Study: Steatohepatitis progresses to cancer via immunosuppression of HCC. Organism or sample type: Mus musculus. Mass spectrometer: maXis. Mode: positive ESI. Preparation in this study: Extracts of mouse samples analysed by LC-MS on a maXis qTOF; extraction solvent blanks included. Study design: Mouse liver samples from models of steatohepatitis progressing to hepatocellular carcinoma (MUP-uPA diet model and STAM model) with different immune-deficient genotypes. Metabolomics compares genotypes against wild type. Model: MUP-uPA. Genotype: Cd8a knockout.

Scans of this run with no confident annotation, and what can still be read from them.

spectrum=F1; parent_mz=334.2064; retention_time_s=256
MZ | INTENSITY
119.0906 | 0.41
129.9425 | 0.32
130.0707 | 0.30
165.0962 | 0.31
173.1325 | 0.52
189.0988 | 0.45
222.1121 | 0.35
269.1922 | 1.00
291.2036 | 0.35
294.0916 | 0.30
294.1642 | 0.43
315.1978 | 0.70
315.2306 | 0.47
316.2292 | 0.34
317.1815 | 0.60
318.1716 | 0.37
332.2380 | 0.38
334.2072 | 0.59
Neutral losses: NH3 to 317.1815.

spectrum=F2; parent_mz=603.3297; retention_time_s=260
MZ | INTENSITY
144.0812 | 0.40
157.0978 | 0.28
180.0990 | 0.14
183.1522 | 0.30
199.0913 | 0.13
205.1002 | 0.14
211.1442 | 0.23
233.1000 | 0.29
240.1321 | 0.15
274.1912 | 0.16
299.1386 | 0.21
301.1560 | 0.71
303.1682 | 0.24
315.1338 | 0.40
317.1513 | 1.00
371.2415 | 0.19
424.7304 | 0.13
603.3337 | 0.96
Small ions: 144.0812 C10H10N+.

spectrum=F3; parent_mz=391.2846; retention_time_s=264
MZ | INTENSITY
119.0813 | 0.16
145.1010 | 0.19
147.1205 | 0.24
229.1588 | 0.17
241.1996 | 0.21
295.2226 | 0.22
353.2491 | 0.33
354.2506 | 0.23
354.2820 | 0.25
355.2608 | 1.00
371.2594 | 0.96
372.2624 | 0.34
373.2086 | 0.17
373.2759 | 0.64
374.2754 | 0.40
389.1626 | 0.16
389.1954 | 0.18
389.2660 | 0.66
Neutral losses: H2O to 373.2759. Ion formula C24H39O4+; adduct and structure open. A better scan would help confirm this.

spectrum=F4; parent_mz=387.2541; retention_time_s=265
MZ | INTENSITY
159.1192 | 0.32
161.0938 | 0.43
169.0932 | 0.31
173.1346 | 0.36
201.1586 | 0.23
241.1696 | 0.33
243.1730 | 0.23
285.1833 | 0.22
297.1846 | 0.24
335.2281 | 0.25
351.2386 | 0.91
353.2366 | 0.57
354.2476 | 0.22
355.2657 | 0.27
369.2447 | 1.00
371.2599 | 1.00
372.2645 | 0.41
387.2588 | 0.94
Neutral losses: H2O to 369.2447.

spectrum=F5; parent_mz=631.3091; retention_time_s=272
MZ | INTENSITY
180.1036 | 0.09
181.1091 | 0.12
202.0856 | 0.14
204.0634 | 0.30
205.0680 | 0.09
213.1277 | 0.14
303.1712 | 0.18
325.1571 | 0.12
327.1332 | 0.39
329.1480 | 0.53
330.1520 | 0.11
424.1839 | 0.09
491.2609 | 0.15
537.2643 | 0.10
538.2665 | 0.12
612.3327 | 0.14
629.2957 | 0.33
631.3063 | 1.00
Ion C33H44N4NaO7+, likely [M+Na]+ of C33H44N4O7; structure open. This ion alone may not settle the call. (p = 0.80)

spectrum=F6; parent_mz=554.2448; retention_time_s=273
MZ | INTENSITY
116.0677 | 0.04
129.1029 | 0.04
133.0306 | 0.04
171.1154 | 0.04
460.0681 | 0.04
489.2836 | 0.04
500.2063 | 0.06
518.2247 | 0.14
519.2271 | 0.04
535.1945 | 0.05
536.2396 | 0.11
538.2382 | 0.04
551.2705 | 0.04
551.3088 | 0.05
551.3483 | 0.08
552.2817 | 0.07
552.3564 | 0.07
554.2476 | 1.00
Neutral losses: 2 H2O to 518.2247.

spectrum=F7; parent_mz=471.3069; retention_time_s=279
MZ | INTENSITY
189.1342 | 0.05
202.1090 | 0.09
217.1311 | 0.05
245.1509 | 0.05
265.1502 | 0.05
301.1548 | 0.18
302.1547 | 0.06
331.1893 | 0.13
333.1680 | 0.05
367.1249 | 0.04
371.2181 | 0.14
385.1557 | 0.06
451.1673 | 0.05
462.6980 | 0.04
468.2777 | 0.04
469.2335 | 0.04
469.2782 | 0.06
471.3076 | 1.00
Ion formula probably C29H43O5+. A better scan would help confirm this.

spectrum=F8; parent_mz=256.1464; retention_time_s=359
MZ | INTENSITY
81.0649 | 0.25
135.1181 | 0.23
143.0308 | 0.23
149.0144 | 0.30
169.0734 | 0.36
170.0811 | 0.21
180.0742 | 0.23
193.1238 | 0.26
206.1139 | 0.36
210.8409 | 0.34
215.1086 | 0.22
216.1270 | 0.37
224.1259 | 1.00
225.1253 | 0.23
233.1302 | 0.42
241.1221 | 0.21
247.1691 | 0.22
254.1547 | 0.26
Small ions: 135.1181 C10H15+.

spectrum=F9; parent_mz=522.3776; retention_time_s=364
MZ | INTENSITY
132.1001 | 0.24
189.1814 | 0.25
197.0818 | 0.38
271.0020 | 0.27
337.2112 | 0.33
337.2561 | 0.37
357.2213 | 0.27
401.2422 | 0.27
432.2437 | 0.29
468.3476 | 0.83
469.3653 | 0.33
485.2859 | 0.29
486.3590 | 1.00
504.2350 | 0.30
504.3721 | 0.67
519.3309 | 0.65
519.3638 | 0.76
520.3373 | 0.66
Neutral losses: 2 H2O to 486.3590, 3 H2O to 468.3476. Ion formula probably C30H52NO6+. Some main peaks are unassigned, so the spectrum may be mixed.

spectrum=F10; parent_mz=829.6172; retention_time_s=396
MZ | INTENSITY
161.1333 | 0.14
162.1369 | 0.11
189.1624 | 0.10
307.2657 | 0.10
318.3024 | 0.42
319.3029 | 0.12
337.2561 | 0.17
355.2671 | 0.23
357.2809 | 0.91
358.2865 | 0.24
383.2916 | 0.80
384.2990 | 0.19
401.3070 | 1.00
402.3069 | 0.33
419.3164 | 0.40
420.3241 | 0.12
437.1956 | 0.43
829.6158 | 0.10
Small ions: 161.1333 C12H17+.

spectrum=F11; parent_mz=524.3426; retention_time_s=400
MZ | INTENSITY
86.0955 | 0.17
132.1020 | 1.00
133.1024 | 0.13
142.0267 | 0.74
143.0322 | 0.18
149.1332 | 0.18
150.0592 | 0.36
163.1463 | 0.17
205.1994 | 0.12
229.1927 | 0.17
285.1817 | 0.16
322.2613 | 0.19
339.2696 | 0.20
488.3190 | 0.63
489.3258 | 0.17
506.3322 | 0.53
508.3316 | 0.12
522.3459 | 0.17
Neutral losses: H2O to 506.3322, 2 H2O to 488.3190. Ion formula probably C29H50NO5S+. (p = 0.63)

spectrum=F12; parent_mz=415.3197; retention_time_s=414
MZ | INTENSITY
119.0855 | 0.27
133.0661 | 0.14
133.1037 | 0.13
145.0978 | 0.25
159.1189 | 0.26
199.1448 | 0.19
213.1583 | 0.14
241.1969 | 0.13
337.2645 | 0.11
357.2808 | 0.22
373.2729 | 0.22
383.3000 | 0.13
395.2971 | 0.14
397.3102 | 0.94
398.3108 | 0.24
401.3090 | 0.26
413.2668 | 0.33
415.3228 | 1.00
Neutral losses: H2O to 397.3102, C3H6 to 373.2729. Ion formula probably C27H43O3+. (p = 0.72)

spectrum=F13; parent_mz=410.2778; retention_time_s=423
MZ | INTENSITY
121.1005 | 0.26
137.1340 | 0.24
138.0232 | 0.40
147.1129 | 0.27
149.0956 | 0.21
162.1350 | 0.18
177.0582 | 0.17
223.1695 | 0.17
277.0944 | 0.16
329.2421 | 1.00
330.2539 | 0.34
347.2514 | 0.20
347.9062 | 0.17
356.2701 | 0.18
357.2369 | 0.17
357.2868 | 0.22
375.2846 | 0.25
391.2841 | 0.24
Small ions: 137.1340 C10H17+.

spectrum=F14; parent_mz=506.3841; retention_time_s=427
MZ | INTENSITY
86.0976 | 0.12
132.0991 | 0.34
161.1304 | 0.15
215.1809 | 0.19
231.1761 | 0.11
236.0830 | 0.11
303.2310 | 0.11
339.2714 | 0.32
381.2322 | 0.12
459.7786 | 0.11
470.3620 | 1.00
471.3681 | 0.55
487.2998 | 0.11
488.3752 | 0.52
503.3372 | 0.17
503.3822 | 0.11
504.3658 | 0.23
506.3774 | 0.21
Neutral losses: H2O to 488.3752, 2 H2O to 470.3620. Ion C30H52NO5+, likely [M+H]+ of C30H51NO5; structure open. (p = 0.71).
Possible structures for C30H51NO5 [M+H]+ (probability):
  leucinodeoxycholic acid, CC(C)CC(NC(=O)CCC(C)C1CCC2C3CCC4CC(O)CCC4(C)C3CC(O)C12C)C(=O)O: 0.10
  CC(C)C(CC(=O)O)NC(=O)CCC(C)C1CCC2C3C(O)CC4CC(O)CCC4(C)C3CCC12C: 0.05
  CC(CCC(=O)NCCCCCC(=O)O)C1CCC2C3C(O)CC4CC(O)CCC4(C)C3CCC12C: 0.04
  COC(=O)C(NC(=O)CCC(C)C1CCC2C3C(O)CC4CC(O)CCC4(C)C3CCC12C)C(C)C: 0.04
  CC(C)CC(NC(=O)CCC(C)C1CCC2C3CC(O)C4CC(O)CCC4(C)C3CCC12C)C(=O)O (in silico): 0.04
  not listed: 0.73

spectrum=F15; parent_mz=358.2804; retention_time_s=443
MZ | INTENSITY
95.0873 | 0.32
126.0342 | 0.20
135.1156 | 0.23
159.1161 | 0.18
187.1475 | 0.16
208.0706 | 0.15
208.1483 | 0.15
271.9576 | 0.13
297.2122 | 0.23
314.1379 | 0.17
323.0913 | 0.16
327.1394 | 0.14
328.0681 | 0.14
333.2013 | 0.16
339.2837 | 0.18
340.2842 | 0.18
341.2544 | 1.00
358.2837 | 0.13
Neutral losses: NH3 to 341.2544. Ion formula probably C20H40NO2S+. A better scan would help confirm this.

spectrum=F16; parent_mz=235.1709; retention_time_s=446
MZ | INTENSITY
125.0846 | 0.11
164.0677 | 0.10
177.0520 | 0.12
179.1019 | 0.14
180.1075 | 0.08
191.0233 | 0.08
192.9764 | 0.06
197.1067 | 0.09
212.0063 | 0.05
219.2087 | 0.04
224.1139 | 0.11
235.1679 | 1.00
Ion formula C15H23O2+; adduct and structure open. A better scan would help confirm this.

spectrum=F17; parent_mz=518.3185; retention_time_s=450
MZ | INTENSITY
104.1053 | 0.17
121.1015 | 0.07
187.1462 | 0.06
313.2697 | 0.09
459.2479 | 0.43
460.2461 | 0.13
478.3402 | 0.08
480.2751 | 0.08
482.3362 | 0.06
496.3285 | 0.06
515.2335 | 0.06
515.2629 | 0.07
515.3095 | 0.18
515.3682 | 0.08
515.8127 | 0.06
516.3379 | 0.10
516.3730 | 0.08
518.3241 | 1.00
Neutral losses: C3H9N to 459.2479. Ion formula C24H50NNaO7P+; adduct and structure open. A better scan would help confirm this.

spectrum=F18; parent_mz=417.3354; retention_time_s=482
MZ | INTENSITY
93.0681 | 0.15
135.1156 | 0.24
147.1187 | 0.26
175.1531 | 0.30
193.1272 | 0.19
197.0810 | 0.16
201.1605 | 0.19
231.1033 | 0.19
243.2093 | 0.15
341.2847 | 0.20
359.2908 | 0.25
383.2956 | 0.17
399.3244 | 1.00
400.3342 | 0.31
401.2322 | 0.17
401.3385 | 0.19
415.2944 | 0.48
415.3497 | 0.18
Neutral losses: H2O to 399.3244. Ion formula probably C27H45O3+. Some main peaks are unassigned, so the spectrum may be mixed.

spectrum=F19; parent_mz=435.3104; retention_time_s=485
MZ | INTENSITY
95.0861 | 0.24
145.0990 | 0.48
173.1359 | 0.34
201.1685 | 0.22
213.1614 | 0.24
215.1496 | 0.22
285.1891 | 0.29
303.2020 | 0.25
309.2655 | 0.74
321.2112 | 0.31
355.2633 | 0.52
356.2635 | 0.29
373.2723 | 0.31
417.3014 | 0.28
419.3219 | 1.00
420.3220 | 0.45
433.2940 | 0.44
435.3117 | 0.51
Neutral losses: H2O to 417.3014. Small ions: 95.0861 C7H11+.

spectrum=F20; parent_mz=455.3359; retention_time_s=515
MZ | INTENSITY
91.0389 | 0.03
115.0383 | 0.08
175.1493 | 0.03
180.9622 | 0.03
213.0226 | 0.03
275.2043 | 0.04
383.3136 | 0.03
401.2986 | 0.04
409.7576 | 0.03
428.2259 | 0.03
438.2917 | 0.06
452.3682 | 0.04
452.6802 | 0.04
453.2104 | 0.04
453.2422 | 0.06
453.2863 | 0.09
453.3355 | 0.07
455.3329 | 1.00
Small ions: 91.0389 C3H7O3+.

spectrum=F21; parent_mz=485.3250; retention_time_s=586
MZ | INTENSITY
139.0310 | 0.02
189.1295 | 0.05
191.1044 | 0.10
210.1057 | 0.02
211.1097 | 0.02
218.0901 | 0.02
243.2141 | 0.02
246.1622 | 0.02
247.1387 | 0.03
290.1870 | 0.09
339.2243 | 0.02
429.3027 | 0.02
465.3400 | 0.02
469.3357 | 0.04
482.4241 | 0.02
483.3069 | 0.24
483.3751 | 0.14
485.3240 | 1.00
Ion formula probably C30H45O5+. A better scan would help confirm this.

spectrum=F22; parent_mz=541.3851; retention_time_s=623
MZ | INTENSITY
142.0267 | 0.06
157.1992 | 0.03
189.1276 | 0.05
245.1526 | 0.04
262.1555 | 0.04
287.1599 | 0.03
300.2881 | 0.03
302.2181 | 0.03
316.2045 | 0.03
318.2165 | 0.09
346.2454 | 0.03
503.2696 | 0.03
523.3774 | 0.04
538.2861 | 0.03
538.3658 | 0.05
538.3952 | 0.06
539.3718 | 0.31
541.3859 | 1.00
Neutral losses: H2O to 523.3774. Candidate ion formulas, none certain: C29H53N2O7+ (74% of fragment height). If right, neutral C29H52N2O7, [M+H]+.

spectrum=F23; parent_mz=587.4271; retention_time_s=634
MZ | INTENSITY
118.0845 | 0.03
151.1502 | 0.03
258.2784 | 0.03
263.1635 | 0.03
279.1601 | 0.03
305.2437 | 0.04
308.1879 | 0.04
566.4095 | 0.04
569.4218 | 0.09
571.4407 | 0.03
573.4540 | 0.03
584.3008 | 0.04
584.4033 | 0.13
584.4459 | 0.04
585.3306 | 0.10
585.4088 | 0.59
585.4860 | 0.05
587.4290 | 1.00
Ion formula probably C34H60NaO6+. A better scan would help confirm this.

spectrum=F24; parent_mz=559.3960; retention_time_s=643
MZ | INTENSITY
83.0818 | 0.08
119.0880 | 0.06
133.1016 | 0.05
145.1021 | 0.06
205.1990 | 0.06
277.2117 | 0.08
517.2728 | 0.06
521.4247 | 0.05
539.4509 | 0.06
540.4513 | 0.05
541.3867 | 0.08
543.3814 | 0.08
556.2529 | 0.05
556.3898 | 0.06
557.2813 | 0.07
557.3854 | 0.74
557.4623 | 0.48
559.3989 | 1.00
Neutral losses: H2O to 541.3867. Small ions: 145.1021 C11H13+, 133.1016 C10H13+.

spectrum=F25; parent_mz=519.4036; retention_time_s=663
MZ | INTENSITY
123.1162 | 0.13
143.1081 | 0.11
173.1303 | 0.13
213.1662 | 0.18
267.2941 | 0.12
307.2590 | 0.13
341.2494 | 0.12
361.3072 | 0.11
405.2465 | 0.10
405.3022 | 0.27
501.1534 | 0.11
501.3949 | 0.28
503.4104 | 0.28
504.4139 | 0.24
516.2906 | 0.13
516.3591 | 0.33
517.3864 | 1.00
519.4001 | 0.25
Neutral losses: H2O to 501.3949. Small ions: 143.1081 C8H15O2+.
